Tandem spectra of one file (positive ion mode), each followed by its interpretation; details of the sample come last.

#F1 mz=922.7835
msms = [(905.804, 100), (601.561, 77), (603.530, 41), (623.538, 32, "C42H71O3+"), (625.540, 22, "C38H73O6+"), (575.541, 16, "C38H71O3+"), (649.555, 15, "C44H73O3+"), (887.779, 7), (339.326, 5, "C22H43O2+"), (599.570, 4)]
Interpretation: Composition C59H104NO6+; not identified further. Likely class: Glycerolipids. Estimated probability 0.92. tR 27.0 min.

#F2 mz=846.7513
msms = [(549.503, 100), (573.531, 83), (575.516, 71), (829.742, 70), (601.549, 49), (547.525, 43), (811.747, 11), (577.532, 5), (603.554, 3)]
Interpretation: Composition C53H100NO6+; not identified further. This scan alone may not settle the call. Some main peaks are unassigned, so the spectrum may be mixed. tR 27.1 min.

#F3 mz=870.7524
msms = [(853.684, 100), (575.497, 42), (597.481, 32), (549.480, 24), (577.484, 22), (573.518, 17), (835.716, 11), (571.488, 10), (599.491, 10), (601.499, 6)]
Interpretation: Tentative composition C55H100NO6+. tR 26.9 min.

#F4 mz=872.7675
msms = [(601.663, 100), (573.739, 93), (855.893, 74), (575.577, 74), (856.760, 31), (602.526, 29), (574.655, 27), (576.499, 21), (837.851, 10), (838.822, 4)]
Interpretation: Tentative composition C55H102NO6+. tR 27.0 min.

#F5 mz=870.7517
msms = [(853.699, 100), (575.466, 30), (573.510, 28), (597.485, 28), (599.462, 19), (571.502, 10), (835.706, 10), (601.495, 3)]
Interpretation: Composition C55H100NO6+; not identified further. This scan alone may not settle the call. tR 26.7 min.

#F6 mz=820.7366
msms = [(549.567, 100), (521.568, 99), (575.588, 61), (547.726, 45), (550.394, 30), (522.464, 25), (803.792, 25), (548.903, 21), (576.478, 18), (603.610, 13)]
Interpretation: Tentative composition C51H98NO6+. tR 26.9 min.

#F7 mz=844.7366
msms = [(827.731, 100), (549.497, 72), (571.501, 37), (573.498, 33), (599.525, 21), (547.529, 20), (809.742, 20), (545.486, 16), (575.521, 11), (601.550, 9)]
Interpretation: Tentative composition C53H98NO6+. tR 26.7 min.

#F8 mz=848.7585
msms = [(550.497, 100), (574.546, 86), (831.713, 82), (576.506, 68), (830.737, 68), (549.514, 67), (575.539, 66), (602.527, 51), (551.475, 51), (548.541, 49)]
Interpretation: Tentative composition C53H100NO6+. What was isolated is the M+2 isotope of that ion. Estimated probability 0.89. tR 27.1 min.

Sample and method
Species: Homo sapiens
Study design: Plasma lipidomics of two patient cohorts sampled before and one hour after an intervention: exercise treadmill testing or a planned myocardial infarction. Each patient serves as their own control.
Material: plasma
Method: LC-MS positive mode, Orbitrap Velos, CSH column
Extract: modified Folch chloroform/methanol
Data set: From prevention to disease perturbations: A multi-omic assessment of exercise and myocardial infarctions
